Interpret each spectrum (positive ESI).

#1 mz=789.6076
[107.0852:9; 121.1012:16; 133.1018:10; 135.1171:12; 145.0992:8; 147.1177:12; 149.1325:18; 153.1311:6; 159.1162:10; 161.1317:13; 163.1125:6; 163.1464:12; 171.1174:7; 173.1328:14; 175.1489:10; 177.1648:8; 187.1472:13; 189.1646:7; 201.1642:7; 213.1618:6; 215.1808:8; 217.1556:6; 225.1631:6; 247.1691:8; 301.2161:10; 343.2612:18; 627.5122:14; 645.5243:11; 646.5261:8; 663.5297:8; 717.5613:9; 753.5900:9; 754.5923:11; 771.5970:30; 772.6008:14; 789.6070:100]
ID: Ion formula probably C44H85O11+. RT 3.4 min.
Assigned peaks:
  107.0852: C8H11+
  121.1012: C9H13+
  133.1018: C10H13+
  135.1171: C10H15+
  147.1177: C11H15+
  149.1325: C11H17+
  159.1162: C12H15+
  161.1317: C12H17+
  163.1125: C11H15O+
  171.1174: C13H15+
  173.1328: C13H17+
  175.1489: C13H19+
  177.1648: C13H21+
  187.1472: C14H19+
  189.1646: C14H21+
  201.1642: C15H21+
  215.1808: C16H23+
  225.1631: C17H21+
  247.1691: C16H23O2+
  301.2161: C20H29O2+
  343.2612: C23H35O2+
  717.5613: C44H77O7+ (H8O4 lost)
  753.5900: C44H81O9+ (2 H2O lost)
  754.5923: C44H82O9+•
  771.5970: C44H83O10+ (H2O lost)
  789.6070: precursor

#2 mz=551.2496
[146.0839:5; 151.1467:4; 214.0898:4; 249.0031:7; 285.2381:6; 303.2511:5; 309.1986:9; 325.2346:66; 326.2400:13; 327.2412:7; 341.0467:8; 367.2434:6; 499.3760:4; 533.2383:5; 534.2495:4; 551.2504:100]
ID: Tentatively the lipid SQMG 14:0 (C23H44O11S, [M+Na]+). This scan alone may not settle the call. RT 3.7 min.
Assigned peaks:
  303.2511: C17H35O4+
  325.2346: C17H34NaO4+
  367.2434: C19H36NaO5+
  533.2383: C23H42NaO10S+ (H2O lost)
  551.2504: precursor

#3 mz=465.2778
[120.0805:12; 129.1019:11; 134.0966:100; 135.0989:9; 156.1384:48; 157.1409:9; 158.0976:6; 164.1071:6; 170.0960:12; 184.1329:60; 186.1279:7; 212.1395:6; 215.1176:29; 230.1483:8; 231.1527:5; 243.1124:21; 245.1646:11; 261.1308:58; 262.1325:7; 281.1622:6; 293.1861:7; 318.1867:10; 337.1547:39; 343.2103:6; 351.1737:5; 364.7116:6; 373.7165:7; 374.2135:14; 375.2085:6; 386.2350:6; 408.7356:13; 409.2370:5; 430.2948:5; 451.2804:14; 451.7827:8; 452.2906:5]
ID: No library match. No confident formula. Precursor loses C3H9NO2 to 374.2135. Low-mass fragments fit 170.0960 C12H12N+, 134.0966 C9H12N+, 120.0805 C8H10N+. RT 3.2 min.

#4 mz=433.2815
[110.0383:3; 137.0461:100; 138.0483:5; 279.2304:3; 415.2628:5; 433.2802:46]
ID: Ion formula probably C23H37N4O4+. RT 3.6 min.
Assigned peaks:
  137.0461: C5H5N4O+
  433.2802: precursor

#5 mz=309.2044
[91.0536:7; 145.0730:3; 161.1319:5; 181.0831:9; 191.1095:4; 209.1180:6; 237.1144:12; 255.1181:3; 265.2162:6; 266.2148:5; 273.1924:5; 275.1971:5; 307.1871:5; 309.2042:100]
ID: Ion formula probably C16H30NaO4+. This scan alone may not settle the call. RT 3.6 min.

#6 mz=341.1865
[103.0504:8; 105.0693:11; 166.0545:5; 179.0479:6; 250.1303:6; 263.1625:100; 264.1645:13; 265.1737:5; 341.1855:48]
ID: Likely formula C20H24N2O3 ([M+H]+, ion C20H25N2O3+). This scan alone may not settle the call. RT 3.7 min.
Assigned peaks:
  103.0504: C3H7N2O2+
  105.0693: C8H9+
  179.0479: C13H7O+
  263.1625: C16H23O3+ (C4H2N2 lost)
  341.1855: precursor

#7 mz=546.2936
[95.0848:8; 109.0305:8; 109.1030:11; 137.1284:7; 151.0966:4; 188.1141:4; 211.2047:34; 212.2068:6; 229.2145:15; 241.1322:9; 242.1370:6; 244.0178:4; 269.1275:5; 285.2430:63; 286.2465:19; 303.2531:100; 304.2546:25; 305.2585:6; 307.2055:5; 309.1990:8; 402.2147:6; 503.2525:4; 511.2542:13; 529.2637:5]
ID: Tentatively the lipid SQMG 14:0 (C23H44O11S, [M+NH4]+). RT 3.7 min.
Assigned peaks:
  95.0848: C7H11+
  151.0966: C6H15O4+
  211.2047: C14H27O+
  242.1370: C12H20NO4+
  285.2430: C17H33O3+
  303.2531: C17H35O4+
  402.2147: C16H36NO8S+
  511.2542: C23H43O10S+ (H2O + NH3 lost)

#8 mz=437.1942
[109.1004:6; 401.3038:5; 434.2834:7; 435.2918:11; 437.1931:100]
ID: Ion formula probably C24H30NaO6+. This scan alone may not settle the call. RT 3.8 min.

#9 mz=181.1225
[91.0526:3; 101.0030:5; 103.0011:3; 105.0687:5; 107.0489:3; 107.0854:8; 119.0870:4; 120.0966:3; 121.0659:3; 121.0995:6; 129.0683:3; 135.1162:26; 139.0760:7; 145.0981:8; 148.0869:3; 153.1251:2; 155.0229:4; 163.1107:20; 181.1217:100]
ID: Likely formula C11H16O2 ([M+H]+, ion C11H17O2+). This scan alone may not settle the call. RT 3.3 min.
Assigned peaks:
  107.0489: C7H7O+ (C4H10O lost)
  107.0854: C8H11+ (C3H6O2 lost)
  135.1162: C10H15+ (CH2O2 lost)
  139.0760: C8H11O2+ (C3H6 lost)
  163.1107: C11H15O+ (H2O lost)
  181.1217: precursor
Structure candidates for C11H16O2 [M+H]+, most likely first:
  Dihydroactinidiolide, CC1(C)CCCC2(C)OC(=O)C=C12, p=32%
  3,4-dimethyl-1-oxaspiro[4.5]dec-3-en-2-one, CC1=C(C)C2(CCCCC2)OC1=O, p=5%
  CC1=C(C)C2(C)CC(=O)OC2(C)C1, p=3%
  5,6,7a-trimethyl-3,3a,4,7-tetrahydro-1-benzofuran-2-one, CC1=C(C)CC2(C)OC(=O)CC2C1, p=3%
  something else, p=57%

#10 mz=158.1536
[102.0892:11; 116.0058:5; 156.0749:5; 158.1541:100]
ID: Ion formula probably C9H20NO+. RT 3.3 min.

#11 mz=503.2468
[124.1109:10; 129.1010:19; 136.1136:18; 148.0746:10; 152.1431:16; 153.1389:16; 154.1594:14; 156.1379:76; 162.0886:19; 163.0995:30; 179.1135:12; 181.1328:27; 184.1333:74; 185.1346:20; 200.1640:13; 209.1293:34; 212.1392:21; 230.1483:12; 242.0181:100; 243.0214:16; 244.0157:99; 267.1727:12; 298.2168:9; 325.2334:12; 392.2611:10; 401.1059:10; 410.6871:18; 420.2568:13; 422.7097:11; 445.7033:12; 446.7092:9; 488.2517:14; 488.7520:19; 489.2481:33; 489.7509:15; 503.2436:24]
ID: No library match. No confident formula. Low-mass fragments fit 154.1594 C10H20N+, 153.1389 C9H17N2+, 152.1431 C10H18N+. RT 3.3 min.

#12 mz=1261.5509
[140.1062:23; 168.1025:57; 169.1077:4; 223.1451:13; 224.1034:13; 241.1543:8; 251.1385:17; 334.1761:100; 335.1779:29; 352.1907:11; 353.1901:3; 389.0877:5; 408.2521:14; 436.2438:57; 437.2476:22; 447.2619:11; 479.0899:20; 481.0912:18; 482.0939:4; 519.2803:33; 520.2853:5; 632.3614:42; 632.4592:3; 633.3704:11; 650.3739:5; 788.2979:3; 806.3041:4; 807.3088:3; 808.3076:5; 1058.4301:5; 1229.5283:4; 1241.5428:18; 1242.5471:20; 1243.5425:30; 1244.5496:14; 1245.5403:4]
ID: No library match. No confident formula. Precursor loses H2O to 1243.5425, HF to 1241.5428. RT 3.3 min.

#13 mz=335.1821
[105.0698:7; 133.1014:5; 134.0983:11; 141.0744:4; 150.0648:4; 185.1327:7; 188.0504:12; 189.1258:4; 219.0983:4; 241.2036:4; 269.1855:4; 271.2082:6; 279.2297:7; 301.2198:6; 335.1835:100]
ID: Ion formula probably C17H28NaO5+. This scan alone may not settle the call. RT 3.4 min.

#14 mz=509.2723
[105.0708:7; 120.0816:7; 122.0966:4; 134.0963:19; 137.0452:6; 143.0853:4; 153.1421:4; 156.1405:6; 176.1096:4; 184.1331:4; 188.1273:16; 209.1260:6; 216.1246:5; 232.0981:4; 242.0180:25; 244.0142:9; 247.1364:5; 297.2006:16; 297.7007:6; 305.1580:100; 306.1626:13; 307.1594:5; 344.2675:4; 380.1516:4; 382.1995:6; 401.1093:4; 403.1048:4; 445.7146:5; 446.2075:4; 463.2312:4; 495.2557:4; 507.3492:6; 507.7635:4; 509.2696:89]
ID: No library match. No confident formula. Low-mass fragments fit 134.0963 C9H12N+, 120.0816 C8H10N+, 105.0708 C8H9+. RT 3.2 min.

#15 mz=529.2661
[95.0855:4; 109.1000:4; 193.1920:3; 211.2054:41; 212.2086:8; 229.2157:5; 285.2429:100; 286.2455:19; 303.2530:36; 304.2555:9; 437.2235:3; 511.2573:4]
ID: Tentatively the lipid SQMG 14:0 (C23H44O11S, [M+H]+). RT 3.7 min.
Assigned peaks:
  211.2054: C14H27O+
  229.2157: C14H29O2+
  285.2429: C17H33O3+
  303.2530: C17H35O4+
  511.2573: C23H43O10S+ (H2O lost)

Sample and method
Organism or sample type: Cyanobacteria
Mass spectrometer: maXis
Dataset: Cyanobacteria Plate 32 33 34
